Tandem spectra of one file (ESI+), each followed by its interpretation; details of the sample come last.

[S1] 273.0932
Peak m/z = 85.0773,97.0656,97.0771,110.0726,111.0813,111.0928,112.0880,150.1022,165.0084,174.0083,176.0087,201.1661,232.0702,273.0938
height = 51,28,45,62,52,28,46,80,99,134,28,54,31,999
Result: Fragments with one fitting formula: 97.0656 C6H9O+. Formula: undetermined. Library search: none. Observed at 7.7 min.

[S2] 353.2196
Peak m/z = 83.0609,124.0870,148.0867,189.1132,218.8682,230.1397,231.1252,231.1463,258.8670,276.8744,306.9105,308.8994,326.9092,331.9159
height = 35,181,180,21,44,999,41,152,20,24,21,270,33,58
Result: Reads as magnesium adduct ion (MgC13H35N3O4S+). Observed at 7.8 min.

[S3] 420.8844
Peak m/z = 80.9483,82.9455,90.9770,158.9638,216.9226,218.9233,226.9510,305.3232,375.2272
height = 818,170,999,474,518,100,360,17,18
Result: Reads as inorganic or metal-containing ion. Observed at 7.8 min.

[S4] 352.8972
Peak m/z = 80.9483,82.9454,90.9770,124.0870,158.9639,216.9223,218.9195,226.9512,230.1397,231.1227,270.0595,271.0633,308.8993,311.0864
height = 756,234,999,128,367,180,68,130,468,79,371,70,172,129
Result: Reads as salt cluster ion (C4H4O8ClNa6+). Observed at 7.8 min.

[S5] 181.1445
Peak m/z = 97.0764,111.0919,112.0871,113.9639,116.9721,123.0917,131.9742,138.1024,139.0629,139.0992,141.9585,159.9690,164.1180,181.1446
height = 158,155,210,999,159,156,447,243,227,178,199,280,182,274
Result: Tentative composition C9H17N4+. The call may need more than this one scan. Some main peaks are unassigned, so the spectrum may be mixed. Observed at 7.6 min.

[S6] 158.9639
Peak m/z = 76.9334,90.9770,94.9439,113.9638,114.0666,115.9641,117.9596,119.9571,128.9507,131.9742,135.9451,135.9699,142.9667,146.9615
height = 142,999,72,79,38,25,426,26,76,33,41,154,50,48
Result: Reads as inorganic or metal-containing ion. Observed at 7.8 min.

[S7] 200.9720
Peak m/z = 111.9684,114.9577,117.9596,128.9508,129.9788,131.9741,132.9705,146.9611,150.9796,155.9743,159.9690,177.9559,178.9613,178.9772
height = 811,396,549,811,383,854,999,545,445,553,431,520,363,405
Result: Reads as inorganic or metal-containing ion. Observed at 7.8 min.

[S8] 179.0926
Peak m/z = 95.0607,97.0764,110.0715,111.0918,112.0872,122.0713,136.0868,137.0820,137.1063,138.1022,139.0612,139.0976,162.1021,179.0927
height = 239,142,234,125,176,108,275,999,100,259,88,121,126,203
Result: C8H11N4O+; most likely C8H10N4O as [M+H]+. No structure assigned. Observed at 7.6 min.
Fragment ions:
m/z 95.0607 C5H7N2+ (loss of C3H4N2O)
m/z 97.0764 C5H9N2+ (loss of C3H2N2O)
m/z 110.0715 C5H8N3+ (loss of C3H3NO)
m/z 111.0918 C6H11N2+ (loss of C2N2O)
m/z 112.0872 C5H10N3+ (loss of C3HNO)
m/z 122.0713 C6H8N3+ (loss of C2H3NO)
m/z 136.0868 C7H10N3+ (loss of HNCO)
m/z 137.0820 C6H9N4+ (loss of C2H2O)
m/z 139.0612 C5H7N4O+ (loss of C3H4)
m/z 179.0927 C8H11N4O+ precursor

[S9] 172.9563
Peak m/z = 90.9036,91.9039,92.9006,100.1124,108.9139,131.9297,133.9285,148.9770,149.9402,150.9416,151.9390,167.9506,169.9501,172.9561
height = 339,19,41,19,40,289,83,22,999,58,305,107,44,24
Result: Reads as inorganic or metal-containing ion. Observed at 7.8 min.

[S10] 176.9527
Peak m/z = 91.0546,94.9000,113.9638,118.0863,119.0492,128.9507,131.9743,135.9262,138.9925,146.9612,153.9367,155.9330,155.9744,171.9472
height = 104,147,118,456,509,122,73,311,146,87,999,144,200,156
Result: Reads as inorganic or metal-containing ion. Observed at 7.8 min.

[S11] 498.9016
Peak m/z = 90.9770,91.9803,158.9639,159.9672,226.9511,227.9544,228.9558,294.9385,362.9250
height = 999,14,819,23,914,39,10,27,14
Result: Reads as salt cluster ion (C7H3O10F6Na6+). Observed at 7.7 min.

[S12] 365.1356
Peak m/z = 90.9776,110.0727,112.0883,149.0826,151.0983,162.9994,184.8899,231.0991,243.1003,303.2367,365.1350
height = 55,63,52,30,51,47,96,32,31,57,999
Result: Tentative composition C20H22NaO5+. A better scan would help confirm this. Observed at 7.7 min.

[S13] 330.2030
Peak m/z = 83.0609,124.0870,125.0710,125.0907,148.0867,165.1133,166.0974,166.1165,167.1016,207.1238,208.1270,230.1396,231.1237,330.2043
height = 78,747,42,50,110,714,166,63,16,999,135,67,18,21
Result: Fragments with one fitting formula: 166.0974 C8H12N3O+, 124.0870 C6H10N3+, 83.0609 C4H7N2+. Formula: undetermined. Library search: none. Observed at 7.8 min.

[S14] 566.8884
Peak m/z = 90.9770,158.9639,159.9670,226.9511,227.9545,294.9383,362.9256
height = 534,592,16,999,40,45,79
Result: Reads as inorganic or metal-containing ion. Observed at 7.8 min.

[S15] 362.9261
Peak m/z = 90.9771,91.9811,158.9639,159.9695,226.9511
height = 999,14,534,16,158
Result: Reads as salt cluster ion (C5H5O10Na6+). Observed at 7.7 min.

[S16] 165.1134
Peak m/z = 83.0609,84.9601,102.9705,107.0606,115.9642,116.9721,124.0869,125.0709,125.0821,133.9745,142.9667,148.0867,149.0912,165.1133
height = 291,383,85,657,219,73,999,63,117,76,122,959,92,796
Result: Tentative composition C8H13N4+. Observed at 7.8 min.
Fragment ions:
m/z 83.0609 C4H7N2+ (loss of C4H6N2)
m/z 107.0606 C6H7N2+ (loss of C2H6N2)
m/z 124.0869 C6H10N3+ (loss of C2H3N)
m/z 125.0821 C5H9N4+ (loss of C3H4)
m/z 148.0867 C8H10N3+ (loss of NH3)
m/z 165.1133 C8H13N4+ precursor

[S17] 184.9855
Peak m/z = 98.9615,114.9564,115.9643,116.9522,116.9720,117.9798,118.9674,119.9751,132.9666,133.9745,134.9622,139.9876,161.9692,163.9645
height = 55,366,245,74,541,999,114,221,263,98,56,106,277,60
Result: Reads as inorganic or metal-containing ion. Observed at 7.8 min.

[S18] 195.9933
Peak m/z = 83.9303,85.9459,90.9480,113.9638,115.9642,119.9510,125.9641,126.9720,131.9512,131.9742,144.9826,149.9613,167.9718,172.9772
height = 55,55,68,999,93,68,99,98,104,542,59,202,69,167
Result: Reads as inorganic or metal-containing ion. Observed at 7.8 min.

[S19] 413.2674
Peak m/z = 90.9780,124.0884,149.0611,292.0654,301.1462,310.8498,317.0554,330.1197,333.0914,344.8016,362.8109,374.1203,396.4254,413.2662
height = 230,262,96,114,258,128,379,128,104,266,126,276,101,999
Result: Tentative composition C24H38NaO4+. A better scan would help confirm this. Some main peaks are unassigned, so the spectrum may be mixed. Observed at 7.8 min.

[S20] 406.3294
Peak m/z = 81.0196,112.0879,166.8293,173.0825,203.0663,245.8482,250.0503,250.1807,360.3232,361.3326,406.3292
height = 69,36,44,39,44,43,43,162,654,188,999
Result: Tentative composition C23H45NNaO3+. A better scan would help confirm this. Observed at 7.7 min.
Fragment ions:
m/z 360.3232 C22H43NNaO+ (loss of CH2O2)
m/z 406.3292 C23H45NNaO3+ precursor

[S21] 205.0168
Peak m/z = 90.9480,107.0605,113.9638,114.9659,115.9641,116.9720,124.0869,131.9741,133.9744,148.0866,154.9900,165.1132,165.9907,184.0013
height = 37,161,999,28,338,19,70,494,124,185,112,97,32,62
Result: Reads as iron adduct ion (FeC7H9N4+). A better scan would help confirm this. Observed at 7.8 min.

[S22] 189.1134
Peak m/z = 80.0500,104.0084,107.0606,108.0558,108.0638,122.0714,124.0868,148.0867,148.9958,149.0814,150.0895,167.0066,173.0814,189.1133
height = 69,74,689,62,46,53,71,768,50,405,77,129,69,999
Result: Tentative composition C10H13N4+. Observed at 7.7 min.
Fragment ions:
m/z 80.0500 C5H6N+ (loss of C5H7N3)
m/z 107.0606 C6H7N2+ (loss of C4H6N2)
m/z 108.0558 C5H6N3+ (loss of C5H7N)
m/z 122.0714 C6H8N3+ (loss of C4H5N)
m/z 124.0868 C6H10N3+ (loss of C4H3N)
m/z 148.0867 C8H10N3+ (loss of C2H3N)
m/z 150.0895 C7H10N4+•
m/z 189.1133 C10H13N4+ precursor

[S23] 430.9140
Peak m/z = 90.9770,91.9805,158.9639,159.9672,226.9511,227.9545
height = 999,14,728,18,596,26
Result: Reads as salt cluster ion (C6H6O12Na7+). Observed at 7.7 min.

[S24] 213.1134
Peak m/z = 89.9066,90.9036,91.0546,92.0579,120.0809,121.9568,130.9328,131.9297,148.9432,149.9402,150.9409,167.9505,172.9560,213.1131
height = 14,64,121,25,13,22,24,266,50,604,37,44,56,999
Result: Reads as inorganic or metal-containing ion. Observed at 7.8 min.

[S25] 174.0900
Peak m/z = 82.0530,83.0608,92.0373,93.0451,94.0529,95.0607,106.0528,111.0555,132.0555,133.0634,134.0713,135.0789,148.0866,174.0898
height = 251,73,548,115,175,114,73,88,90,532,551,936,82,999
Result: Fragments with one fitting formula: 134.0713 C7H8N3+, 132.0555 C7H6N3+. Formula: undetermined. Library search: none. Observed at 7.6 min.

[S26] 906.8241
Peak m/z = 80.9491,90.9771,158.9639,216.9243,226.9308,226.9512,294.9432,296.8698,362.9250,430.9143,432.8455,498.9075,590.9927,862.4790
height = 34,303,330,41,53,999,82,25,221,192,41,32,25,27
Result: Reads as salt cluster ion (C13H9O22F6Na12+). A better scan would help confirm this. Observed at 7.8 min.

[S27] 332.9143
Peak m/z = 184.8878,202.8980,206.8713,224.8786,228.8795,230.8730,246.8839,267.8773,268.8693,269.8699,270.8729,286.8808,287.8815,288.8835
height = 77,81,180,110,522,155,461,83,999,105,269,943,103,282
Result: Reads as inorganic or metal-containing ion. Observed at 7.8 min.

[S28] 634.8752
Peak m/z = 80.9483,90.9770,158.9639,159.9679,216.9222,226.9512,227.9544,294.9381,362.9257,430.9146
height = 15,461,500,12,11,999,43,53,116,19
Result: Reads as inorganic or metal-containing ion. Observed at 7.8 min.

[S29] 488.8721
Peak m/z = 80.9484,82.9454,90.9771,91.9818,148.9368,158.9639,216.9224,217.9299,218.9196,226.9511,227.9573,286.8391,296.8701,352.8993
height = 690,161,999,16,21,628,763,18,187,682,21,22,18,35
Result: Reads as inorganic or metal-containing ion. Observed at 7.8 min.

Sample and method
Listed for the study as a whole: Homo sapiens, environmental samples
Acquired on: Orbitrap (Q-Exactive)
Preparation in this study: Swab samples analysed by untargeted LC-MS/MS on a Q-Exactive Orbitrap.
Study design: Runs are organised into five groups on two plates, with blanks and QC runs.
Run details: material: swab
